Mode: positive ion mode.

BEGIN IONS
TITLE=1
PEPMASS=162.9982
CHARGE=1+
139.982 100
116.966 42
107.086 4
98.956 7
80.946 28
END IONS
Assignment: Reads as inorganic or metal-containing ion. Elutes at 8.4 min.

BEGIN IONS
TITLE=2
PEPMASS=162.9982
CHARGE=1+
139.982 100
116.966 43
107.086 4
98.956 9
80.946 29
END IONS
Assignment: Reads as inorganic or metal-containing ion. Elutes at 8.5 min.

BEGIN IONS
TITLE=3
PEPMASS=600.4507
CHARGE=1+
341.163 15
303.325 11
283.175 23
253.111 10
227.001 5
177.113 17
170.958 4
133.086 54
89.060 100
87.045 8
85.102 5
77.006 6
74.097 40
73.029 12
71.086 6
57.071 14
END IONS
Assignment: Small ions: 133.086 C6H13O3+, 89.060 C4H9O2+, 87.045 C4H7O2+, 74.097 C4H12N+, 73.029 C3H5O2+, 71.086 C5H11+. Commonly read as 133.086 (polyethylene glycol unit), 89.060 (polyethylene glycol unit), though other structures fit. No confident formula. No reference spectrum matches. Elutes at 8.5 min.

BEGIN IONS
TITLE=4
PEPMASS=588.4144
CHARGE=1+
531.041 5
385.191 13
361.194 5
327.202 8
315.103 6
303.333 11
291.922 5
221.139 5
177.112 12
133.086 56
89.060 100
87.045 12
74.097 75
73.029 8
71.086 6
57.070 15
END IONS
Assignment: Small ions: 133.086 C6H13O3+, 89.060 C4H9O2+, 87.045 C4H7O2+, 74.097 C4H12N+, 73.029 C3H5O2+, 71.086 C5H11+, 57.070 C4H9+. Commonly read as 133.086 (polyethylene glycol unit), 89.060 (polyethylene glycol unit), though other structures fit. No confident formula. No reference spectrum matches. Elutes at 8.5 min.

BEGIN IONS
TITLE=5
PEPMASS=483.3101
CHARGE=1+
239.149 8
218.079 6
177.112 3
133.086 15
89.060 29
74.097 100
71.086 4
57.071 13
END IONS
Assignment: Small ions: 133.086 C6H13O3+, 89.060 C4H9O2+, 74.097 C4H12N+, 57.071 C4H9+. Commonly read as 133.086 (polyethylene glycol unit), 89.060 (polyethylene glycol unit), though other structures fit. No confident formula. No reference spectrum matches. Elutes at 8.6 min.

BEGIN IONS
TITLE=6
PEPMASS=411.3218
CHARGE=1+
338.233 29
320.222 8
292.227 25 C18H30NO2+
247.170 4
236.165 7 C14H22NO2+
191.106 7 C12H15O2+
163.112 3
75.101 5
74.097 100 C4H12N+
57.071 24 C4H9+
END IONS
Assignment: Likely formula C23H42N2O4 ([M+H]+, ion C23H43N2O4+). A better scan would help confirm this. Elutes at 8.6 min.

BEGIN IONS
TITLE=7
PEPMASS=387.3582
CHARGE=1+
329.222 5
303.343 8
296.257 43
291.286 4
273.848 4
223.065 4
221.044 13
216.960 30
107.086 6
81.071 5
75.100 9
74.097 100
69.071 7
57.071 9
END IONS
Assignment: Small ions: 107.086 C8H11+, 74.097 C4H12N+, 69.071 C5H9+, 57.071 C4H9+. No confident formula. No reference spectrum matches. Elutes at 8.6 min.

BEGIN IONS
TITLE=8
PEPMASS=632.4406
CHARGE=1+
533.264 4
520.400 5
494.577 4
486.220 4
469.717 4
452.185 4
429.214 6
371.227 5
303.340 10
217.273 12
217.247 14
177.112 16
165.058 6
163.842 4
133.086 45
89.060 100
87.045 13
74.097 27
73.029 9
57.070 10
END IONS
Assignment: Ion formula probably C30H64NO12+. What was isolated is the M+2 isotope of that ion. Elutes at 8.6 min.

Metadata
Acquired on: Q Exactive HF
Preparation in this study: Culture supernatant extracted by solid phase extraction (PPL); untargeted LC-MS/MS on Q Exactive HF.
Extract: solid phase extraction (PPL)
Run type: medium control
Title: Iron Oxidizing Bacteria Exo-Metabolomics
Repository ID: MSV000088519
